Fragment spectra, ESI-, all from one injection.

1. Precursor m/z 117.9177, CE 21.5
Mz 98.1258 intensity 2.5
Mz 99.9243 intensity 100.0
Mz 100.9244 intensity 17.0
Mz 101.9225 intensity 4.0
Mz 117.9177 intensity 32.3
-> Likely inorganic or metal-containing ion. This scan alone may not settle the call. The spectrum may be mixed. It comes off at 1410 s.

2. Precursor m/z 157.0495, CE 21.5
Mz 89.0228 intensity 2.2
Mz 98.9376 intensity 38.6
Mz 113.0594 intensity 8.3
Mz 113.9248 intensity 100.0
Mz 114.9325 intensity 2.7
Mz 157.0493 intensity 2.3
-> Likely inorganic or metal-containing ion. The spectrum may be mixed. It comes off at 1417 s.

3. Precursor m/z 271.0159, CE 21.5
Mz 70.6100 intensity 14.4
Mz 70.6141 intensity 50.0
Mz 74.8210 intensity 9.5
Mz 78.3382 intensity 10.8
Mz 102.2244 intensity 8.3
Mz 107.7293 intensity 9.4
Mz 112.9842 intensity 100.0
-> Likely inorganic or metal-containing ion. This scan alone may not settle the call. It comes off at 1415 s.

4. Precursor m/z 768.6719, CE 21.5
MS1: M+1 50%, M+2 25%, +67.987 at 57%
Mz 53.5746 intensity 2.7
Mz 54.8556 intensity 3.1
Mz 56.8159 intensity 2.9
Mz 61.4831 intensity 3.5
Mz 66.6403 intensity 2.6
Mz 71.1393 intensity 13.7
Mz 71.1434 intensity 5.6
Mz 80.2981 intensity 7.5
Mz 233.0865 intensity 4.0
Mz 276.6605 intensity 3.0
Mz 490.9633 intensity 3.4
Mz 722.6666 intensity 100.0 label C45H88NO5- (loss of CH2O2)
-> Composition C46H90NO7-; not identified further. It comes off at 1414 s.

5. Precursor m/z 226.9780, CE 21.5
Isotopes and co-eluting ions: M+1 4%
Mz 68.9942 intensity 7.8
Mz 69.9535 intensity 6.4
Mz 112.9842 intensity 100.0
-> Likely inorganic or metal-containing ion. This scan alone may not settle the call. It comes off at 1417 s.

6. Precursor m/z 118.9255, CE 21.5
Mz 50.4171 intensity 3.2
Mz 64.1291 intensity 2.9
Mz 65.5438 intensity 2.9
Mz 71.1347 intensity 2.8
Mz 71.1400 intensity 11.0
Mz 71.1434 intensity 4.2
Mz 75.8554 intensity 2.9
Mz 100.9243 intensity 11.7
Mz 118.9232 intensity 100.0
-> Likely inorganic or metal-containing ion. This scan alone may not settle the call. The spectrum may be mixed. It comes off at 1410 s.

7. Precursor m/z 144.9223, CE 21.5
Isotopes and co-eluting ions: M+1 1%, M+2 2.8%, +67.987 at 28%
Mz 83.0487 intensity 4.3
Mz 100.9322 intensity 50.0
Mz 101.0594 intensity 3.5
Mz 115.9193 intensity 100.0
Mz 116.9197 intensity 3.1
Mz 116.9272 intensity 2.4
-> Likely inorganic or metal-containing ion. It comes off at 1418 s.

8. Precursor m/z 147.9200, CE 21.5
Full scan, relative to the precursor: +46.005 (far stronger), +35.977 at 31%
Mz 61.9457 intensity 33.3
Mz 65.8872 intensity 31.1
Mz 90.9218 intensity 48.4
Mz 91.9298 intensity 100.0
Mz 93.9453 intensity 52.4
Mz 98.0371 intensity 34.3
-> Likely inorganic or metal-containing ion. This scan alone may not settle the call. It comes off at 1417 s.

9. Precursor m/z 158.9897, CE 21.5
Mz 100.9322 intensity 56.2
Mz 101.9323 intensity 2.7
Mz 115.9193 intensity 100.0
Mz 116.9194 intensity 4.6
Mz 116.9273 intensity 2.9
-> Likely inorganic or metal-containing ion. The spectrum may be mixed. It comes off at 1419 s.

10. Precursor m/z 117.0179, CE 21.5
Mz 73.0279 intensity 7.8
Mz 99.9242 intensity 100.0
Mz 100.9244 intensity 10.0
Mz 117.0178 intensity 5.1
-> Likely inorganic or metal-containing ion. The spectrum may be mixed. It comes off at 1416 s.

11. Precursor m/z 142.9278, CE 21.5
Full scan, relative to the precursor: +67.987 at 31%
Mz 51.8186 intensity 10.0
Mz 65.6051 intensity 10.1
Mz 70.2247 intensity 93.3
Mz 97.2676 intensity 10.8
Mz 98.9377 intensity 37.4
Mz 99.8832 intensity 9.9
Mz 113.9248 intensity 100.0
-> Likely inorganic or metal-containing ion. This scan alone may not settle the call. It comes off at 1418 s.

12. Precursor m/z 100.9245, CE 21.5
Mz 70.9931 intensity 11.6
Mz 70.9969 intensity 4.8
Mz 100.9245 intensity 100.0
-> Likely inorganic or metal-containing ion. This scan alone may not settle the call. The spectrum may be mixed. It comes off at 1419 s.

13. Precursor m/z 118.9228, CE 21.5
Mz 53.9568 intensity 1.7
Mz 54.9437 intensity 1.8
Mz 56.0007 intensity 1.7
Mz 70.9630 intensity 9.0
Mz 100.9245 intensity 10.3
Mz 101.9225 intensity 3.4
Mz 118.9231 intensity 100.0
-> Likely inorganic or metal-containing ion. The spectrum may be mixed. It comes off at 1418 s.

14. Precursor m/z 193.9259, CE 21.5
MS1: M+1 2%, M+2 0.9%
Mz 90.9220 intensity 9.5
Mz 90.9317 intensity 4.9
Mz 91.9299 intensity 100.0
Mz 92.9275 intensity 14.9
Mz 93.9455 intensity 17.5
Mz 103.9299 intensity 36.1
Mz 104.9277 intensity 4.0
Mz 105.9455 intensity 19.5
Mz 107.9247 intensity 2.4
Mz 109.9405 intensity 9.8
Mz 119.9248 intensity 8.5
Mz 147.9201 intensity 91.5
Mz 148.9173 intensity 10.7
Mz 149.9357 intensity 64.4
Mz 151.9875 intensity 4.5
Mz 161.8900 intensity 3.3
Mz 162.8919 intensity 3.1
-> Likely inorganic or metal-containing ion. It comes off at 1415 s.

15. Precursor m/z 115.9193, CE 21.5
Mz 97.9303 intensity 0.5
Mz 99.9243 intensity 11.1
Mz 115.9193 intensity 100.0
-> Likely inorganic or metal-containing ion. This scan alone may not settle the call. It comes off at 1417 s.

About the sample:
Sample origin: Solanum lycopersicum
Acquired on: Thermo Q Exactive Plus Orbitrap
Method: C30 reversed phase, negative mode
Extract: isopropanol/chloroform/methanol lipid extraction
Material: roots
Treatment: hypoxia (48 h waterlogging)
Strain: Moneymaker
Sample: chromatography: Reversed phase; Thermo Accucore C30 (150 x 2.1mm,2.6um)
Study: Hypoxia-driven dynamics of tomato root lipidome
